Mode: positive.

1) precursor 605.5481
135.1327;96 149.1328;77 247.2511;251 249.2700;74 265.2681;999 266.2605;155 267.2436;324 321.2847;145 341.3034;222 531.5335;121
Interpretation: Tentative composition C39H73O4+. Much of the strong signal is not assigned to this ion. Eluted at 1712 s.

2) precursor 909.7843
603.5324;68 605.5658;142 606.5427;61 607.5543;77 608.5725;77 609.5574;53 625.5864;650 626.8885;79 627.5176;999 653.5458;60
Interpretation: Composition C57H106NaO6+; not identified further. This scan alone may not settle the call. Eluted at 1713 s.

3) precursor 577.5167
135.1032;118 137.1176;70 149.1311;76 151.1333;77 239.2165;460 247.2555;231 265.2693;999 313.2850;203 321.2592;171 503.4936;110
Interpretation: Composition C37H69O4+; not identified further. This scan alone may not settle the call. Much of the strong signal is not assigned to this ion. Eluted at 1714 s.

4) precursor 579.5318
95.0852;374[C7H11+] 97.1009;162[C7H13+] 109.1010;281[C8H13+] 111.1167;74[C8H15+] 123.1168;169[C9H15+] 137.1325;89[C10H17+] 151.1481;39[C11H19+] 239.2370;139[C16H31O+] 267.2683;73[C18H35O+] 579.5334;999[C37H71O4+ precursor]
Interpretation: Tentative composition C37H71O4+. Eluted at 1715 s.

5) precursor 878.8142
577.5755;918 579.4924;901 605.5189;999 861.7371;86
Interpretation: Composition C55H108NO6+; not identified further. This scan alone may not settle the call. Much of the strong signal is not assigned to this ion. Eluted at 1718 s.

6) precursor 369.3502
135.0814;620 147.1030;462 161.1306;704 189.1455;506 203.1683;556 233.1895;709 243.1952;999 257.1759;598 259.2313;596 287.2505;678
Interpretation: Composition C27H45+; not identified further. This scan alone may not settle the call. Much of the strong signal is not assigned to this ion. Eluted at 1718 s.

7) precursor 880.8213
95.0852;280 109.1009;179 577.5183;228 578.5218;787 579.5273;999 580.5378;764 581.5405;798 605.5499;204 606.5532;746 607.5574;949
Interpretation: Composition C55H108NO6+; not identified further. What was isolated is the M+2 isotope of that ion. Eluted at 1720 s.

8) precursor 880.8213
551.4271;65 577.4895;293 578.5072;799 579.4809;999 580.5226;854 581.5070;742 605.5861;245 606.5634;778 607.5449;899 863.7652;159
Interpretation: Composition C55H108NO6+; not identified further. What was isolated is the M+2 isotope of that ion. Eluted at 1720 s.

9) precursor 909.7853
597.4769;54 603.5302;103[C37H72NaO4+] 605.5501;100 607.5654;53 625.5559;999[C42H73O3+] 626.5336;85 627.5151;789 628.4741;56 629.4918;237 653.5089;94[C40H70NaO5+]
Interpretation: Ion C57H106NaO6+, likely [M+Na]+ of C57H106O6; structure open. Class: Glycerolipids. This scan alone may not settle the call. Eluted at 1722 s.

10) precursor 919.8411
95.0851;274[C7H11+] 97.1009;170[C7H13+] 109.1010;219[C8H13+] 592.5395;271 604.5398;296 606.5517;227 618.5510;294 619.5681;566[C40H75O4+] 620.5682;999 632.5659;278
Interpretation: Composition C57H111N2O6+; not identified further. Another ion of the same compound would help confirm this. Eluted at 1723 s.

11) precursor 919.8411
591.5797;299[C38H75N2O2+] 592.5743;374 603.5453;270[C38H71N2O3+] 604.5808;319 618.6263;291 619.6124;711[C40H79N2O2+] 620.6088;999 631.6431;259 632.6033;313 902.9066;256
Interpretation: Tentative composition C57H111N2O6+. This scan alone may not settle the call. Eluted at 1724 s.

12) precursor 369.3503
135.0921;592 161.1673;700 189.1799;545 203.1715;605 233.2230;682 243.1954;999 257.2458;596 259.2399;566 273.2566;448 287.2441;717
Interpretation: Tentative composition C27H45+. This scan alone may not settle the call. Much of the strong signal is not assigned to this ion. Eluted at 1729 s.

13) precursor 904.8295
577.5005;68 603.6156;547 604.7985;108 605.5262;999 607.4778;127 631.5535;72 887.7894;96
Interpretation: Tentative composition C57H110NO6+. Much of the strong signal is not assigned to this ion. Eluted at 1730 s.

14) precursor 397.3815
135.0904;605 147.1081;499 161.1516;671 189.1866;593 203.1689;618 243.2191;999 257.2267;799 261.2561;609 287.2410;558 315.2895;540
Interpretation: Tentative composition C29H49+. Much of the strong signal is not assigned to this ion. Eluted at 1730 s.

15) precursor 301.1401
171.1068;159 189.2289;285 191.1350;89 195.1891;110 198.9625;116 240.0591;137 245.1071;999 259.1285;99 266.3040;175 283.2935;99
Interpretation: Tentative composition C16H22NaO4+. This scan alone may not settle the call. Eluted at 1731 s.

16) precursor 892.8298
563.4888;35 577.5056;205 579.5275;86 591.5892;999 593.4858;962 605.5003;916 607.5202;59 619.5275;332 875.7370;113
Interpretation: Tentative composition C56H110NO6+. Much of the strong signal is not assigned to this ion. Eluted at 1736 s.

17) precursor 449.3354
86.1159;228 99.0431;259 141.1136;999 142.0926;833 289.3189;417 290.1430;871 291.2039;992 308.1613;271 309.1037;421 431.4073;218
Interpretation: Tentative composition C26H45N2O4+. This scan alone may not settle the call. Much of the strong signal is not assigned to this ion. Eluted at 1738 s.

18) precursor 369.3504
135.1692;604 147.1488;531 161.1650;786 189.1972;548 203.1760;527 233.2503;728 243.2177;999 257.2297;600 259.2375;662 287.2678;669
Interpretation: Tentative composition C27H45+. This scan alone may not settle the call. Much of the strong signal is not assigned to this ion. Eluted at 1739 s.

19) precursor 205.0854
93.0696;932[C7H9+ (loss of C5H4O3)] 95.0852;318 107.0852;935[C8H11+ (loss of C4H2O3)] 109.1006;348 121.1010;942[C9H13+ (loss of C3O3)] 123.1165;231 135.1167;634 149.1323;999 163.1471;97 205.0837;119[C12H13O3+ precursor]
Interpretation: Composition C12H13O3+; not identified further. Eluted at 1743 s.

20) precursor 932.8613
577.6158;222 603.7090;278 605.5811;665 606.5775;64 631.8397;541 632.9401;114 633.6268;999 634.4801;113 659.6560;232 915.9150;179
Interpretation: Tentative composition C59H114NO6+. Eluted at 1747 s.

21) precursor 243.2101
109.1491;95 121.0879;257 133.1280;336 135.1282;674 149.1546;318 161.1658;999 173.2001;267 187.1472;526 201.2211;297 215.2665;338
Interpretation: Composition C18H27+; not identified further. This scan alone may not settle the call. Much of the strong signal is not assigned to this ion. Eluted at 1749 s.

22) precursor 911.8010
605.5506;219[C39H73O4+] 606.5536;86 607.5648;129 608.5692;48 627.5318;230[C39H72NaO4+] 628.5354;90 629.5468;112 630.5515;42 633.5814;27 911.8041;999[C57H108NaO6+ precursor]
Interpretation: Ion C57H108NaO6+, likely [M+Na]+ of C57H108O6; structure open. Class: Glycerolipids. Eluted at 1751 s.

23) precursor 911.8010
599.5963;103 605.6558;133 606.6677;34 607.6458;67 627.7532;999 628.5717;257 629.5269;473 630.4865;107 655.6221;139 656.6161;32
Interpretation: Composition C57H108NaO6+; not identified further. This scan alone may not settle the call. Eluted at 1751 s.

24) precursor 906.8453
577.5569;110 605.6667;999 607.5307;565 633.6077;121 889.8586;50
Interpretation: Tentative composition C57H112NO6+. This scan alone may not settle the call. Eluted at 1756 s.

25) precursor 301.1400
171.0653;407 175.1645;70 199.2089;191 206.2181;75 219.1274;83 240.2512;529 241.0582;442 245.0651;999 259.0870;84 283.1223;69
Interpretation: Tentative composition C16H22NaO4+. This scan alone may not settle the call. Eluted at 1757 s.

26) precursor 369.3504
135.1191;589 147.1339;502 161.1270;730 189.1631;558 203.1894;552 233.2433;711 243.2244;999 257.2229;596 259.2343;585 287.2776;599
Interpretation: Tentative composition C27H45+. This scan alone may not settle the call. Much of the strong signal is not assigned to this ion. Eluted at 1760 s.

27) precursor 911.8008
599.5306;105 605.5612;124[C41H74NaO+] 607.6353;68[C41H83O2+] 627.6310;999[C40H83O4+] 628.5951;58 629.5693;498[C38H77O6+] 655.6334;129[C43H84NaO2+]
Interpretation: Ion C57H108NaO6+, likely [M+Na]+ of C57H108O6; structure open. Class: Glycerolipids. This scan alone may not settle the call. Eluted at 1761 s.

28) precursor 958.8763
573.4667;33 601.4803;999 657.6360;41[C41H85O5+] 659.6024;767 661.5427;766[C41H73O6+] 685.5494;38 687.5576;33 923.7858;80 941.7772;469
Interpretation: Composition C61H116NO6+; not identified further. Class: Glycerolipids. Eluted at 1763 s.

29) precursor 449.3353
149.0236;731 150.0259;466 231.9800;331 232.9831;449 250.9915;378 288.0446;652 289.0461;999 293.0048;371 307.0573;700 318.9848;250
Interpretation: Tentative composition C26H45N2O4+. This scan alone may not settle the call. Eluted at 1764 s.

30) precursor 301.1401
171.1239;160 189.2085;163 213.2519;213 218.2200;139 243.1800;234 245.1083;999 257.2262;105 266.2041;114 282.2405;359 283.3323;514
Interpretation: Tentative composition C16H22NaO4+. This scan alone may not settle the call. Eluted at 1766 s.

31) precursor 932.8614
575.5386;463[C38H71O3+] 577.5270;123 603.5803;595 605.5870;225[C40H77O3+] 631.6074;450 633.6417;999 635.6286;741 659.6186;548[C40H83O6+] 661.6593;94 915.8633;149[C59H113NO5+•]
Interpretation: Tentative composition C59H114NO6+. Eluted at 1767 s.

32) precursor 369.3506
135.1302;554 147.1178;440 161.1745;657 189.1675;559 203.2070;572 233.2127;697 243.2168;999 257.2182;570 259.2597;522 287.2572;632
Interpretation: Composition C27H45+; not identified further. This scan alone may not settle the call. Much of the strong signal is not assigned to this ion. Eluted at 1771 s.

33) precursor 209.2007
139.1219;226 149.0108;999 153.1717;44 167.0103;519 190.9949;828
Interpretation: Composition C13H25N2+; not identified further. This scan alone may not settle the call. Much of the strong signal is not assigned to this ion. Eluted at 1772 s.

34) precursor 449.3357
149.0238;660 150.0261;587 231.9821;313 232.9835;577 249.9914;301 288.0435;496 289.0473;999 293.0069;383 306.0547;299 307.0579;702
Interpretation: Tentative composition C26H45N2O4+. This scan alone may not settle the call. Eluted at 1777 s.

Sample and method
Organism: Homo sapiens
This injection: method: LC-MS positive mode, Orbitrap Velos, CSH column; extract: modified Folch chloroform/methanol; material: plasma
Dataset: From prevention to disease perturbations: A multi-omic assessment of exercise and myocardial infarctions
